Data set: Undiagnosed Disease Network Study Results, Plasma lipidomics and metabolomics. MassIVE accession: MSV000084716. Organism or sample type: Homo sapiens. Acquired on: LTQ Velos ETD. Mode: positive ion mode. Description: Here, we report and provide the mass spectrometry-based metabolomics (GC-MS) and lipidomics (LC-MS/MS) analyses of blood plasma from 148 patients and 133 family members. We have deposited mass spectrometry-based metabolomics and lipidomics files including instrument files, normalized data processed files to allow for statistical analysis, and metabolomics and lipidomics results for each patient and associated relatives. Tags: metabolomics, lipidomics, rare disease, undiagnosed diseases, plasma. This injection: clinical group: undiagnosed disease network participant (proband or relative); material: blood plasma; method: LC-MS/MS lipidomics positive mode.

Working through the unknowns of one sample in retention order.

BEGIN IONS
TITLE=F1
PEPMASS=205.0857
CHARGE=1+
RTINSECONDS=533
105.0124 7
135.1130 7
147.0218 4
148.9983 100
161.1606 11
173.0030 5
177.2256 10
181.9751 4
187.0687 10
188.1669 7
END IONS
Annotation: Tentative composition C12H13O3+. This scan alone may not settle the call. Some main peaks are unassigned, so the spectrum may be mixed.

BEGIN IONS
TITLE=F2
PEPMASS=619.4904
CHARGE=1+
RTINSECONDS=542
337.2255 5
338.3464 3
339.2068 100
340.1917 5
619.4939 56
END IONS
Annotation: Tentative composition C36H68NaO6+. This scan alone may not settle the call.

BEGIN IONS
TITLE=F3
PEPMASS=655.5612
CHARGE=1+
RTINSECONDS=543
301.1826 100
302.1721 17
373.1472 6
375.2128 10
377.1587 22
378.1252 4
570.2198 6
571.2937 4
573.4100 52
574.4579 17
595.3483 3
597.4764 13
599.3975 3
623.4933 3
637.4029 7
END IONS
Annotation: Tentative composition C38H75N2O6+. This scan alone may not settle the call.

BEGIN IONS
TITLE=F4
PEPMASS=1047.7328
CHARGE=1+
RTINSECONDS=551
104.1068 47 C5H14NO+
124.9998 2
184.0733 82 C5H15NO4P+
258.1100 3
341.3052 2
506.3609 18
524.3711 100
END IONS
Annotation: Composition C52H109N2O14P2+; not identified further. Likely class: Glycerophospholipids. (p = 0.99)

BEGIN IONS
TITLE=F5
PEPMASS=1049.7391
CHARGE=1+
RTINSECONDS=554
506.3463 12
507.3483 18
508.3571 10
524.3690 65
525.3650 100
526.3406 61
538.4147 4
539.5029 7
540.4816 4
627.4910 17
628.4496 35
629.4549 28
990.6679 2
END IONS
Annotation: Composition C52H109N2O14P2+; not identified further. What was isolated is the M+2 isotope of that ion.

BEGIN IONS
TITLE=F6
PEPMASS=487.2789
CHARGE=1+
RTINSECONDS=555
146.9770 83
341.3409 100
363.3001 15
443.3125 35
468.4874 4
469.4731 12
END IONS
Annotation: Tentative composition C23H45NaO7P+. This scan alone may not settle the call.

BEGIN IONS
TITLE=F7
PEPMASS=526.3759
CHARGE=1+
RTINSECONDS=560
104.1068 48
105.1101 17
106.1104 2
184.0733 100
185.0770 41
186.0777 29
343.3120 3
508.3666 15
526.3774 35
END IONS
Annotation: Composition C26H55NO7P+; not identified further. Likely class: Glycerophospholipids. What was isolated is the M+2 isotope of that ion. (p = 0.97)

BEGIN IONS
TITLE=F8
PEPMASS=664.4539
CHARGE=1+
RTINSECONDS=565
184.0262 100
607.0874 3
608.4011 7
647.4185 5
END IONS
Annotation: Tentative composition C34H67NO9P+. This scan alone may not settle the call. Some main peaks are unassigned, so the spectrum may be mixed.

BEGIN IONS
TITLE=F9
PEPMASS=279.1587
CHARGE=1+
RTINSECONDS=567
95.0853 7 C7H11+
109.1009 6 C8H13+
121.1010 3
135.1164 2
137.1328 4 C10H17+
149.0231 100 C8H5O3+
151.1487 2
159.1178 2
173.1316 3
195.1390 2
209.1538 2
220.9717 2
261.2203 4
END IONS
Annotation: Tentatively Dibutyl phthalate, CCCCOC(=O)c1ccccc1C(=O)OCCCC or a related isomer (C16H22O4, [M+H]+). Likely class: Benzene and substituted derivatives. (p = 0.50).
Chance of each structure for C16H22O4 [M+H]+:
  Dibutyl phthalate, CCCCOC(=O)c1ccccc1C(=O)OCCCC (0.50)
  Diisobutyl phthalate, CC(C)COC(=O)c1ccccc1C(=O)OCC(C)C (0.07)
  MEHP, CCCCC(CC)COC(=O)c1ccccc1C(=O)O (0.05)
  other (0.38)

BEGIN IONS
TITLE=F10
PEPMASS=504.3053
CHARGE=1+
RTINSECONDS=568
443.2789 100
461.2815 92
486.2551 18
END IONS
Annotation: Composition C23H48NNaO7P+; not identified further. This scan alone may not settle the call. Some main peaks are unassigned, so the spectrum may be mixed.

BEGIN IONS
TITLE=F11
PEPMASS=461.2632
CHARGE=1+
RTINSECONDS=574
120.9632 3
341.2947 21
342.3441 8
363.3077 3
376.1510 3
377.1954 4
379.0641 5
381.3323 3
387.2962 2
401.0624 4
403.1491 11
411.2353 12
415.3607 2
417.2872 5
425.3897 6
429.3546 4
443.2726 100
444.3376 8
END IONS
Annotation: Composition C21H43NaO7P+; not identified further. This scan alone may not settle the call. Some main peaks are unassigned, so the spectrum may be mixed.

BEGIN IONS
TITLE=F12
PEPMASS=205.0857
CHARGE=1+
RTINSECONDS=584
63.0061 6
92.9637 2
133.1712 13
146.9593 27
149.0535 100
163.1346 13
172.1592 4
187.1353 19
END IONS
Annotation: Tentative composition C12H13O3+. This scan alone may not settle the call. Some main peaks are unassigned, so the spectrum may be mixed.

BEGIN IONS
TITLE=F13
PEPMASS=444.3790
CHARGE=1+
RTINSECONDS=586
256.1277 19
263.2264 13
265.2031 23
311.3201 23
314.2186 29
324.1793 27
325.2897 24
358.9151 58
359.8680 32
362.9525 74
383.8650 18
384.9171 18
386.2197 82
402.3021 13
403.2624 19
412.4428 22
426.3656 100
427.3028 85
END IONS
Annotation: Likely siloxane background ion. This scan alone may not settle the call. (p = 0.93)

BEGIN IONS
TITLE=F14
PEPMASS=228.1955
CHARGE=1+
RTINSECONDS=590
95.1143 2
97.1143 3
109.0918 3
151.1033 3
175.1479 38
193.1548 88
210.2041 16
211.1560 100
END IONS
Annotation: Tentative composition C13H26NO2+.

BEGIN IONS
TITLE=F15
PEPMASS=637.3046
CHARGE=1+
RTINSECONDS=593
128.9538 2
147.1166 2
184.0735 6
337.0236 7 C11H15O8P2+
393.0860 20 C15H23O8P2+
449.1494 3
469.1162 5 C21H27O8P2+
525.1798 31 C25H35O8P2+
581.2418 94 C29H43O8P2+ (C4H8 lost)
637.3049 100 C33H51O8P2+ (precursor)
END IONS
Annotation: [M+H]+ of C33H50O8P2; best candidate, uncertain: CC(C)(C)c1ccc(OP2(=O)OCC3(CO2)COP(=O)(Oc2ccc(C(C)(C)C)cc2C(C)(C)C)OC3)c(C(C)(C)C)c1. This scan alone may not settle the call. (p = 0.58).
Chance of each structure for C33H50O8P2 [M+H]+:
  CC(C)(C)c1ccc(OP2(=O)OCC3(CO2)COP(=O)(Oc2ccc(C(C)(C)C)cc2C(C)(C)C)OC3)c(C(C)(C)C)c1 (0.58)
  other (0.42)

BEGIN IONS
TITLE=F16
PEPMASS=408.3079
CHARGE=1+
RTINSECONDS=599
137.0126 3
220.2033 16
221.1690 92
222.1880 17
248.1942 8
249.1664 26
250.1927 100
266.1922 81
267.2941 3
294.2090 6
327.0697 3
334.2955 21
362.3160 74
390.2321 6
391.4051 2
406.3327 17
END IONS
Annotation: Tentative composition C24H42NO4+. This scan alone may not settle the call. Some main peaks are unassigned, so the spectrum may be mixed.

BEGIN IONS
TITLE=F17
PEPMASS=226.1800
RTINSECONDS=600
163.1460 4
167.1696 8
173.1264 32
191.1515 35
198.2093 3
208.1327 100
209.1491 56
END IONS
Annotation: Composition C13H24NO2+; not identified further. This scan alone may not settle the call. Some main peaks are unassigned, so the spectrum may be mixed.

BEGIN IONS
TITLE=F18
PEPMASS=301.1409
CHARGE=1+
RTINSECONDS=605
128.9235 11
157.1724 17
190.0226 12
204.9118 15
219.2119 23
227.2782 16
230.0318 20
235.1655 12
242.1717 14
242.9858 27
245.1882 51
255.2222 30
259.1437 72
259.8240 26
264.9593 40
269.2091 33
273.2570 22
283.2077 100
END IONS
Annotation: Tentative composition C16H22NaO4+. This scan alone may not settle the call. Some main peaks are unassigned, so the spectrum may be mixed.

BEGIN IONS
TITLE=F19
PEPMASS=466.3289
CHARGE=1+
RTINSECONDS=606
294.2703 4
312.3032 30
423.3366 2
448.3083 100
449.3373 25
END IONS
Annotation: Composition C23H49NO6P+; not identified further. This scan alone may not settle the call. Some main peaks are unassigned, so the spectrum may be mixed.

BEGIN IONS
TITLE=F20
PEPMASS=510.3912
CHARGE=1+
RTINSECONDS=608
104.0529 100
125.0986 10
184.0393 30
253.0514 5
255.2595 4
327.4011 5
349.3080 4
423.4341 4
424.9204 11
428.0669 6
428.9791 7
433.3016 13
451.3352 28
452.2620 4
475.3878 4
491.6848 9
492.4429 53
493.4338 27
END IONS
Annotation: Tentative composition C26H57NO6P+. This scan alone may not settle the call. Some main peaks are unassigned, so the spectrum may be mixed.

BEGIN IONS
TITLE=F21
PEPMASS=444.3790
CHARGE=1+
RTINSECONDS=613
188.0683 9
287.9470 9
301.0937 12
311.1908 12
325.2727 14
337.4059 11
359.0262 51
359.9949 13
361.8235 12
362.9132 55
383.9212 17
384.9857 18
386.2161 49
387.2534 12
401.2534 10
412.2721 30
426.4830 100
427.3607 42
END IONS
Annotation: Likely siloxane background ion. This scan alone may not settle the call. (p = 0.93)

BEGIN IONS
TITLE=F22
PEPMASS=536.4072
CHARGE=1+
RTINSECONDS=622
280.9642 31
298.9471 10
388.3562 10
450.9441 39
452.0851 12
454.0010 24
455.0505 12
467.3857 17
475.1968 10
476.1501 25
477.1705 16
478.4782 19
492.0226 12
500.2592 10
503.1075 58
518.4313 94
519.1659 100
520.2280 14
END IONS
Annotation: Composition C28H59NO6P+; not identified further. This scan alone may not settle the call. Some main peaks are unassigned, so the spectrum may be mixed.

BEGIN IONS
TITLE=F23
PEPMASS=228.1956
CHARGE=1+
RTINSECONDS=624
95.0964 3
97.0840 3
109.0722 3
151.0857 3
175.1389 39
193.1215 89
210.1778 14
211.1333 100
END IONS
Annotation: Tentative composition C13H26NO2+. This scan alone may not settle the call. Some main peaks are unassigned, so the spectrum may be mixed.

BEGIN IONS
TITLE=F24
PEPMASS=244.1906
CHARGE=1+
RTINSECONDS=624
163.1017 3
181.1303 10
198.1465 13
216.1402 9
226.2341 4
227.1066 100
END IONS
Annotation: Tentative composition C13H26NO3+. This scan alone may not settle the call. Some main peaks are unassigned, so the spectrum may be mixed.

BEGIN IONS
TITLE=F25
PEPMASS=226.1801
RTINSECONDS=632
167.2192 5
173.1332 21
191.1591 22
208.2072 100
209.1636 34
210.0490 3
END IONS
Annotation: Composition C13H24NO2+; not identified further. This scan alone may not settle the call. Some main peaks are unassigned, so the spectrum may be mixed.
